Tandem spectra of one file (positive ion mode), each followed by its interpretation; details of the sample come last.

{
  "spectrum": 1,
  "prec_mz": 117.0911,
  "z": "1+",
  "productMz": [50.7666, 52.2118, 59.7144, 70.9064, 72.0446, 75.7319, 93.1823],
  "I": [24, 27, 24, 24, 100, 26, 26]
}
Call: Ion formula C6H13O2+; adduct and structure open. A better scan would help confirm this. Much of the strong signal is not assigned to this ion. Retention 1176 s. Energy setting: 35.

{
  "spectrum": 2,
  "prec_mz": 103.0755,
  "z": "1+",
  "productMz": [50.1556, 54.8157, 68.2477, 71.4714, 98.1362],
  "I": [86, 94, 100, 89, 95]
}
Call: Ion formula C5H11O2+; adduct and structure open. A better scan would help confirm this. Much of the strong signal is not assigned to this ion. Retention 1176 s. Energy setting: 35.

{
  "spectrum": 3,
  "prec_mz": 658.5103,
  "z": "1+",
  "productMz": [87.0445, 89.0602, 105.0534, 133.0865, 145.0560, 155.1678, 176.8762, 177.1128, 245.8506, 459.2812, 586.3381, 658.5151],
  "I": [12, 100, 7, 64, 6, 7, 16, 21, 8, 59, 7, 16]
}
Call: Assigned ions: 459.2812 C20H43O11+, 177.1128 C8H17O4+, 133.0865 C6H13O3+, 89.0602 C4H9O2+, 87.0445 C4H7O2+. C33H72NO11+; most likely C33H68O11 as [M+NH4]+. No structure assigned. Likely class: Organooxygen compounds. Estimated probability 0.77. Retention 1176 s. Energy setting: 35.
Ranked candidates for C33H68O11 [M+NH4]+: 0.23 C13-Alcohol-10-ethoxylate, CCCCCCCCCCCCCOCCOCCOCCOCCOCCOCCOCCOCCOCCOCCO; 0.20 CCCCCCCCCCCC(C)OCCOCCOCCOCCOCCOCCOCCOCCOCCOCCO; 0.05 CC(C)CCCCCCCCCCOCCOCCOCCOCCOCCOCCOCCOCCOCCOCCO; 0.52 not listed

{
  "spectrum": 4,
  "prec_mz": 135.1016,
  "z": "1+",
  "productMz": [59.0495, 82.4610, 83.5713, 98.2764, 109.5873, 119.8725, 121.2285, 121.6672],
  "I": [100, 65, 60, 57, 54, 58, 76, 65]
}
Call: Ion formula C6H15O3+; adduct and structure open. A better scan would help confirm this. Much of the strong signal is not assigned to this ion. Retention 1177 s. Energy setting: 35.

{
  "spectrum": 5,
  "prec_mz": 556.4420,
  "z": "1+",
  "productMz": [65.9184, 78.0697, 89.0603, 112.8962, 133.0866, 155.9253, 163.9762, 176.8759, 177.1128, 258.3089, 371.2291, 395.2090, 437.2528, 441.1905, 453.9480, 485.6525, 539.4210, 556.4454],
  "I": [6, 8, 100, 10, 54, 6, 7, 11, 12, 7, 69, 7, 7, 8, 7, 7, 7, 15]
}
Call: C28H62NO9+; most likely C28H58O9 as [M+NH4]+. No structure assigned. This spectrum alone may not be enough to confirm it. Estimated probability 0.70. Retention 1178 s. Energy setting: 35.
Ranked candidates for C28H58O9 [M+NH4]+: 0.52 Octaethylene glycol monododecyl ether, CCCCCCCCCCCCOCCOCCOCCOCCOCCOCCOCCOCCO; 0.48 not listed

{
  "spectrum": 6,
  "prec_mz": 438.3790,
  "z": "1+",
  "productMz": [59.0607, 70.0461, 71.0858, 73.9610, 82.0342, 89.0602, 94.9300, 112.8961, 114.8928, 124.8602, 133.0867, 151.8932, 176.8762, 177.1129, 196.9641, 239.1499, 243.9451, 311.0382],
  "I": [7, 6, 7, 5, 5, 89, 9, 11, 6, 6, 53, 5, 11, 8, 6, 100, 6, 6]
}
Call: C23H52NO6+; most likely C23H48O6 as [M+NH4]+. No structure assigned. Likely class: Organooxygen compounds. A better scan would help confirm this. Estimated probability 0.84. Retention 1178 s. Energy setting: 35.
Ranked candidates for C23H48O6 [M+NH4]+: 0.10 2-[2-[2-[2-(2-tridecoxyethoxy)ethoxy]ethoxy]ethoxy]ethanol, CCCCCCCCCCCCCOCCOCCOCCOCCOCCO; 0.06 CCCCCCCCCCCC(C)OCCOCCOCCOCCOCCO (in silico); 0.03 CCCCCCCC(CCCCC)OCCOCCOCCOCCOCCO; 0.81 not listed

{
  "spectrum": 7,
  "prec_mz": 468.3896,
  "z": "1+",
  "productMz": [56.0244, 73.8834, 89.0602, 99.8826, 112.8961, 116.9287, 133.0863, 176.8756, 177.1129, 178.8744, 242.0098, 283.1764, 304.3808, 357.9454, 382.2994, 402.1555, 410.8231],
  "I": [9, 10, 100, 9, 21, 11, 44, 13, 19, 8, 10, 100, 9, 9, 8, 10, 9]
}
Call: C24H54NO7+; most likely C24H50O7 as [M+NH4]+. No structure assigned. A better scan would help confirm this. Estimated probability 0.73. Retention 1178 s. Energy setting: 35.
Ranked candidates for C24H50O7 [M+NH4]+: 0.25 Hexaethylene glycol monododecyl ether, CCCCCCCCCCCCOCCOCCOCCOCCOCCOCCO; 0.75 not listed

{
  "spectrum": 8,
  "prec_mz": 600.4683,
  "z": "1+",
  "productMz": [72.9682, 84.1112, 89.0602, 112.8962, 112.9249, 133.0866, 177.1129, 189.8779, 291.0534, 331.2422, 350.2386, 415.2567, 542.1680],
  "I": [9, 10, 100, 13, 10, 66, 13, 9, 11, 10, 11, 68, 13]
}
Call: Fragment formulas: 415.2567 C18H39O10+, 177.1129 C8H17O4+, 133.0866 C6H13O3+, 89.0602 C4H9O2+. Likely Polidocanol, CCCCCCCCCCCCOCCOCCOCCOCCOCCOCCOCCOCCOCCO or a close isomer (C30H62O10, [M+NH4]+). Likely class: Organooxygen compounds. Estimated probability 0.81. Retention 1178 s. Energy setting: 35.
Ranked candidates for C30H62O10 [M+NH4]+: 0.81 Polidocanol, CCCCCCCCCCCCOCCOCCOCCOCCOCCOCCOCCOCCOCCO; 0.19 not listed

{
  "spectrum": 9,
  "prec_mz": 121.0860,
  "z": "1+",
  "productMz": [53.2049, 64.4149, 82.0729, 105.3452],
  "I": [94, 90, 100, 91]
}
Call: Best ion formula, uncertain: C5H13O3+. Another ion of the same compound would help confirm this. Much of the strong signal is not assigned to this ion. Retention 1178 s. Energy setting: 35.

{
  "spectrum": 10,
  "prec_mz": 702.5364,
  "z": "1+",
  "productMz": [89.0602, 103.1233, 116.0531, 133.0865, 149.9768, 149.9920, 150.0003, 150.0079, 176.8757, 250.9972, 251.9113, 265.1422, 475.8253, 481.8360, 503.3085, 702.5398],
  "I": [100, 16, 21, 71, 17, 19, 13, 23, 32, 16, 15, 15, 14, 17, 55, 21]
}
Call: C35H76NO12+; most likely C35H72O12 as [M+NH4]+. No structure assigned. Likely class: Organooxygen compounds. A better scan would help confirm this. Estimated probability 0.81. Retention 1178 s. Energy setting: 35.
Ranked candidates for C35H72O12 [M+NH4]+: 0.41 CCCCCCCCCCCCCOCCOCCOCCOCCOCCOCCOCCOCCOCCOCCOCCO; 0.03 CC(C)CCCCCCCCCCOCCOCCOCCOCCOCCOCCOCCOCCOCCOCCOCCO; 0.56 not listed

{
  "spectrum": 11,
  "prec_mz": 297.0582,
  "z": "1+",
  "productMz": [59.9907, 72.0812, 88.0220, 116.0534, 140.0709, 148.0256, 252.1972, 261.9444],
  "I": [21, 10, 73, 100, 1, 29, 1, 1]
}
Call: Fragments: 116.0534 C5H10NS+, 88.0220 C3H6NS+. Best ion formula, uncertain: C9H17N2O5S2+. Likely class: Organonitrogen compounds. Estimated probability 0.87. Retention 1179 s. Energy setting: 35.

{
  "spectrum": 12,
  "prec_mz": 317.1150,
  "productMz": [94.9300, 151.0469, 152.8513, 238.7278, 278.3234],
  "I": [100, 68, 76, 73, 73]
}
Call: Ion formula C16H22KO4+; adduct and structure open. Another ion of the same compound would help confirm this. Much of the strong signal is not assigned to this ion. Retention 1179 s. Energy setting: 35.

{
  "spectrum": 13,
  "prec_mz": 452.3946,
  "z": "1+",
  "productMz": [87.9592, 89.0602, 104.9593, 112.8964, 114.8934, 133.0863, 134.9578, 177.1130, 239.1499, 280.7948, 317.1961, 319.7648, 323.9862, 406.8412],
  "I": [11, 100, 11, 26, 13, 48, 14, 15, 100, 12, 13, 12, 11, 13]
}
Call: C24H54NO6+; most likely C24H50O6 as [M+NH4]+. No structure assigned. Estimated probability 0.78. Retention 1179 s. Energy setting: 35.
Ranked candidates for C24H50O6 [M+NH4]+: 0.37 CCCCCCCCCCCCCCOCCOCCOCCOCCOCCO; 0.03 CCCCCCCCCCC(C)CCOCCOCCOCCOCCOCCO (in silico); 0.03 CCCCCCCCCCCCC(C)OCCOCCOCCOCCOCCO (in silico); 0.57 not listed

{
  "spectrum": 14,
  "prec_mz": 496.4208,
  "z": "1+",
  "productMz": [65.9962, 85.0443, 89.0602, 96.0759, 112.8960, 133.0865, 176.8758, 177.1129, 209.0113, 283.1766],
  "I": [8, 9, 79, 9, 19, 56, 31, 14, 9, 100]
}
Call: C26H58NO7+; most likely C26H54O7 as [M+NH4]+. No structure assigned. Estimated probability 0.88. Retention 1179 s. Energy setting: 35.
Ranked candidates for C26H54O7 [M+NH4]+: 0.30 3,6,9,12,15,18-Hexaoxadotriacontan-1-ol, CCCCCCCCCCCCCCOCCOCCOCCOCCOCCOCCO; 0.07 CCCCCCCCCCCCC(C)OCCOCCOCCOCCOCCOCCO (in silico); 0.63 not listed

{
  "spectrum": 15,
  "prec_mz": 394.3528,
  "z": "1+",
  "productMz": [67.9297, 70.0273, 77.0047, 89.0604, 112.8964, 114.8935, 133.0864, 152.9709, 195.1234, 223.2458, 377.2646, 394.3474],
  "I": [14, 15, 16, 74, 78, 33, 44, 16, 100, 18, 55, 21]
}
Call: C21H48NO5+; most likely C21H44O5 as [M+NH4]+. No structure assigned. Retention 1180 s. Energy setting: 35.

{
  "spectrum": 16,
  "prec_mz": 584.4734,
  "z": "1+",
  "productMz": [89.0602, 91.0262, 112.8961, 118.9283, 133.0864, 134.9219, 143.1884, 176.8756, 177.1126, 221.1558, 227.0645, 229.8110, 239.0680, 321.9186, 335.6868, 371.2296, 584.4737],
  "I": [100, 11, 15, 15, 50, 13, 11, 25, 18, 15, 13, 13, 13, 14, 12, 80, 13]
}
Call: C30H66NO9+; most likely C30H62O9 as [M+NH4]+. No structure assigned. A better scan would help confirm this. Estimated probability 0.77. Retention 1180 s. Energy setting: 35.
Ranked candidates for C30H62O9 [M+NH4]+: 0.32 CCCCCCCCCCCCCCOCCOCCOCCOCCOCCOCCOCCOCCO; 0.68 not listed

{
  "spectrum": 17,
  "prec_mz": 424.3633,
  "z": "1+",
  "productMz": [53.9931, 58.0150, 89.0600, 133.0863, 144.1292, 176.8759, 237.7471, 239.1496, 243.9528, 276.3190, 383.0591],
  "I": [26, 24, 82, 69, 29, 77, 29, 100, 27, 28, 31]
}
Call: Tentatively Laureth-5, CCCCCCCCCCCCOCCOCCOCCOCCOCCO or a related isomer (C22H46O6, [M+NH4]+). Much of the strong signal is not assigned to this ion. Retention 1180 s. Energy setting: 35.

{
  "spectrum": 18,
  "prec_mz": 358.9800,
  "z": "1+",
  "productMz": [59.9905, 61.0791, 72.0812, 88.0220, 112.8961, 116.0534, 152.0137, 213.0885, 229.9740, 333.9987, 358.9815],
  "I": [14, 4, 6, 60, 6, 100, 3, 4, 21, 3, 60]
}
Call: Likely aluminium adduct ion: AlC15H8O7S+. Estimated probability 0.62. Retention 1180 s. Energy setting: 35.

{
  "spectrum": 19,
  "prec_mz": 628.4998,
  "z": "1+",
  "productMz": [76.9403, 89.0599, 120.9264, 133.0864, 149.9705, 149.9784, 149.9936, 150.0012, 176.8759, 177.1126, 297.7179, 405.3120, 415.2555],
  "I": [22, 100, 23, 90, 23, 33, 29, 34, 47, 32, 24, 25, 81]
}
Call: Fragment formulas: 133.0864 C6H13O3+, 89.0599 C4H9O2+. C32H70NO10+; most likely C32H66O10 as [M+NH4]+. No structure assigned. Estimated probability 0.75. Retention 1180 s. Energy setting: 35.
Ranked candidates for C32H66O10 [M+NH4]+: 0.35 CCCCCCCCCCCCCCOCCOCCOCCOCCOCCOCCOCCOCCOCCO; 0.04 CCCCCCCOCCOCCOCCOCCOCCOCCOCCOCCOCCOCCCCCCC; 0.03 CCCCCCCCOCCOCCOCCOCCOCCOCCOCCOCCOCCOCCCCCC; 0.58 not listed

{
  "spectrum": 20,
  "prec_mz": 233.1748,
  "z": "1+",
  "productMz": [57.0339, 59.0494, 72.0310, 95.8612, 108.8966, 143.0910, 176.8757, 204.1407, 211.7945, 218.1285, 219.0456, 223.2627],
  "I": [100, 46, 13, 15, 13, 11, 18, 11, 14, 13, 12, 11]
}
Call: Ion formula C12H25O4+; adduct and structure open. A better scan would help confirm this. Estimated probability 0.97. Retention 1181 s. Energy setting: 35.

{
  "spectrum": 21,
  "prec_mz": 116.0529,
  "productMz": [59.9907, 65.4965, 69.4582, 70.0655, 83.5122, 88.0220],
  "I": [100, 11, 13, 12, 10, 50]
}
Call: Precursor loses C2H4 to 88.0220, C4H8 to 59.9907. Peaks explained: 88.0220 C3H6NS+, 59.9907 CH2NS+. C5H10NS+; most likely C5H9NS as [M+H]+. No structure assigned. Estimated probability 0.85. Retention 1181 s. Energy setting: 35.
Ranked candidates for C5H9NS [M+H]+: 0.23 Butyl isothiocyanate, CCCCN=C=S; 0.07 2-isothiocyanatobutane, CCC(C)N=C=S; 0.04 Isobutyl isothiocyanate, CC(C)CN=C=S; 0.66 not listed

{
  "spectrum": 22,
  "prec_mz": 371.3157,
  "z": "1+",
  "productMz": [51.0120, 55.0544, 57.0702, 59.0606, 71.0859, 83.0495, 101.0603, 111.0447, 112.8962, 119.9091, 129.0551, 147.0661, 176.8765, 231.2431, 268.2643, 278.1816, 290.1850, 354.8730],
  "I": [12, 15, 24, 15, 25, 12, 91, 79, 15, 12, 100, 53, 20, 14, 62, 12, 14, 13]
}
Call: Peaks explained: 147.0661 C6H11O4+, 129.0551 C6H9O3+, 111.0447 C6H7O2+, 101.0603 C5H9O2+, 71.0859 C5H11+, 57.0702 C4H9+. Likely Di(2-ethylhexyl) adipate, CCCCC(CC)COC(=O)CCCCC(=O)OCC(CC)CCCC (C22H42O4, [M+H]+). Likely class: Fatty Acyls. Estimated probability 0.82. Retention 1181 s. Energy setting: 35.
Ranked candidates for C22H42O4 [M+H]+: 0.82 Di(2-ethylhexyl) adipate, CCCCC(CC)COC(=O)CCCCC(=O)OCC(CC)CCCC; 0.05 Dioctyl adipate, CCCCCCCCOC(=O)CCCCC(=O)OCCCCCCCC; 0.13 not listed

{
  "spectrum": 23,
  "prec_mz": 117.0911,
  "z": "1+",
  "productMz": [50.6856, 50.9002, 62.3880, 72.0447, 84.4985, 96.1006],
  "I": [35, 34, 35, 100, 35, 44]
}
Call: C6H13O2+; most likely C6H12O2 as [M+H]+. No structure assigned. Much of the strong signal is not assigned to this ion. Retention 1182 s. Energy setting: 35.

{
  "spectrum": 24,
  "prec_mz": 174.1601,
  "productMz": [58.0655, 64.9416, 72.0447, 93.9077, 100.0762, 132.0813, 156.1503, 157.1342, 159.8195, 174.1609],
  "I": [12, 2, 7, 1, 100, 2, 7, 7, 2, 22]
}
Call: Fragment formulas: 157.1342 C8H17N2O+, 156.1503 C8H18N3+, 100.0762 C5H10NO+, 58.0655 C3H8N+. Tentatively N-[3-(3-aminopropylamino)propyl]acetamide, CC(=O)NCCCNCCCN (C8H19N3O, [M+H]+). Likely class: Carboxylic acids and derivatives. Estimated probability 0.52. Retention 1182 s. Energy setting: 35.
Ranked candidates for C8H19N3O [M+H]+: 0.52 N-[3-(3-aminopropylamino)propyl]acetamide, CC(=O)NCCCNCCCN; 0.48 not listed

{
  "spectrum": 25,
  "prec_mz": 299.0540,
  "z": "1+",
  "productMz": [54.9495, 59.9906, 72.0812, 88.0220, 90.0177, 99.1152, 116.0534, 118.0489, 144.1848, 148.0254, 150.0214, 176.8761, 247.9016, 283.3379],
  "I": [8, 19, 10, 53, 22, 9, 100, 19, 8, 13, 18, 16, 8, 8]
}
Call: Best ion formula, uncertain: C9H17N2O5S2+. The selected precursor is its M+2 isotope peak. Estimated probability 0.64. Retention 1183 s. Energy setting: 35.

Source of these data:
Organism or sample type: Vibrio cholerae
Instrument: Thermo Fusion Orbitrap
Study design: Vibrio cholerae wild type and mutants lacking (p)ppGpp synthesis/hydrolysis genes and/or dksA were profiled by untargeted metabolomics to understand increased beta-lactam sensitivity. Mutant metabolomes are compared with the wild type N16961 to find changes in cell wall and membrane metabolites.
Method: hilic pos
Material: bacterial cells
Strain: N16961 background
This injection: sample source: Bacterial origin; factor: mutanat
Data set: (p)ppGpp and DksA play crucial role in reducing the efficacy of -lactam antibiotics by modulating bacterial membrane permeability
